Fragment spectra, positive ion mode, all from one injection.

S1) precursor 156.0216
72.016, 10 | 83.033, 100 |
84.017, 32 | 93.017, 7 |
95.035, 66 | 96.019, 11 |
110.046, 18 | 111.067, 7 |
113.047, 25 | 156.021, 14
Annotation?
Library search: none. Formula: undetermined. Low-mass fragments fit 96.019 C3H2N3O+, 95.035 C3H3N4+. Retention time: 0.2 min.

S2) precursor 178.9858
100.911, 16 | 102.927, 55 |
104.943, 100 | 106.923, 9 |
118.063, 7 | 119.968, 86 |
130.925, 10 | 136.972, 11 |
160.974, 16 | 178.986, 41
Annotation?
Reads as inorganic or metal-containing ion. Retention time: 0.3 min.

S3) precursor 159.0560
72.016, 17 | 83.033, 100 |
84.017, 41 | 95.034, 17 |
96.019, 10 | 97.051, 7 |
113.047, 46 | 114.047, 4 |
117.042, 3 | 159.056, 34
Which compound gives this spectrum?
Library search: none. Formula: undetermined. Low-mass fragments fit 97.051 C3H5N4+. Retention time: 0.3 min.

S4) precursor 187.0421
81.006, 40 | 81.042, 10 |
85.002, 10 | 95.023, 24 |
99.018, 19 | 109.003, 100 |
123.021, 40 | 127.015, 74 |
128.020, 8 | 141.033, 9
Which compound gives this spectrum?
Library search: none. Formula: undetermined. Retention time: 0.6 min.

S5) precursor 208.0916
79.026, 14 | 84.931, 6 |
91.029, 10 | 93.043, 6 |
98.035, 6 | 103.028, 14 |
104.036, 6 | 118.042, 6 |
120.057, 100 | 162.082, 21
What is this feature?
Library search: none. Formula: undetermined. Low-mass fragments fit 91.029 C5H3N2+. Retention time: 1.3 min.

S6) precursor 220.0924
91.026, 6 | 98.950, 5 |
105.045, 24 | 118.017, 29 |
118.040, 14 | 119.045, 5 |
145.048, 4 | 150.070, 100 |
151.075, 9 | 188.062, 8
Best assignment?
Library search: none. Formula: undetermined. Retention time: 2.2 min.

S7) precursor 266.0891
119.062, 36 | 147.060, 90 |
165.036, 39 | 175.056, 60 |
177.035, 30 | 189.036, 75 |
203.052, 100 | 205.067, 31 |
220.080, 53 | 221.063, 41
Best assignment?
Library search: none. Formula: undetermined. Retention time: 2.6 min.

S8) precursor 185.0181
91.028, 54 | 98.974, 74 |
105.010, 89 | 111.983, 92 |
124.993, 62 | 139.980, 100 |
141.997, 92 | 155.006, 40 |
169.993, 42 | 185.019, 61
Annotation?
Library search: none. Formula: undetermined. Retention time: 2.6 min.

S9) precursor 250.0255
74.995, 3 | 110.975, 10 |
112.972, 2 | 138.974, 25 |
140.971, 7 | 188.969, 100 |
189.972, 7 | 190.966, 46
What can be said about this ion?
Reads as inorganic or metal-containing ion. Retention time: 2.7 min.

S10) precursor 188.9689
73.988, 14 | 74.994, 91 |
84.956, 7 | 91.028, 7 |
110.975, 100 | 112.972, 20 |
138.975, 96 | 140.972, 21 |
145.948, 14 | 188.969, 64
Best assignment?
Reads as inorganic or metal-containing ion. Retention time: 2.7 min.

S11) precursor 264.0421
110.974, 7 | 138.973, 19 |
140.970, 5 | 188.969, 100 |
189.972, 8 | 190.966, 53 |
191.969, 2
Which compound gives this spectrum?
Reads as inorganic or metal-containing ion. Retention time: 2.7 min.

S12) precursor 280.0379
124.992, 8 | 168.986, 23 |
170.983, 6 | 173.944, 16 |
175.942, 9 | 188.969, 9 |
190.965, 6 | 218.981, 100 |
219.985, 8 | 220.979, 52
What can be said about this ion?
Reads as inorganic or metal-containing ion. Retention time: 2.9 min.

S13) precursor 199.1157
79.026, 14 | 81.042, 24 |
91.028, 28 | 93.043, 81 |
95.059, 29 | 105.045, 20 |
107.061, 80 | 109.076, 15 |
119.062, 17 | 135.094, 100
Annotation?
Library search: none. Formula: undetermined. Retention time: 3.0 min.

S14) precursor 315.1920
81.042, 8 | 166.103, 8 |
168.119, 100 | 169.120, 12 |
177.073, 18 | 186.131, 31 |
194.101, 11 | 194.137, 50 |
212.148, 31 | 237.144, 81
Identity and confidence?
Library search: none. Formula: undetermined. Mass differences fit C6H6 to 237.144. Retention time: 3.1 min.

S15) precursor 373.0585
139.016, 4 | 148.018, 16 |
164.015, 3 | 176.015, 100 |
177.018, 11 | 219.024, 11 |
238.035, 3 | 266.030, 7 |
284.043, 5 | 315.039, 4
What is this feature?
Best ion formula, uncertain: C14H12F3N4O3S+. Retention time: 3.1 min.
Peaks:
  219.024: C7H8FN2O3S+ loss of C7H4F2N2

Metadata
Organism or sample type: Battarrea phalloides
Acquired on: impact HD
Material: mushroom fruiting body tissue
Setting: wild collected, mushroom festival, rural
Extract: methanol
Data set: Mount Pisgah Mushrooms 2019 Samples
Keywords: Mushrooms, Mount Pisgah
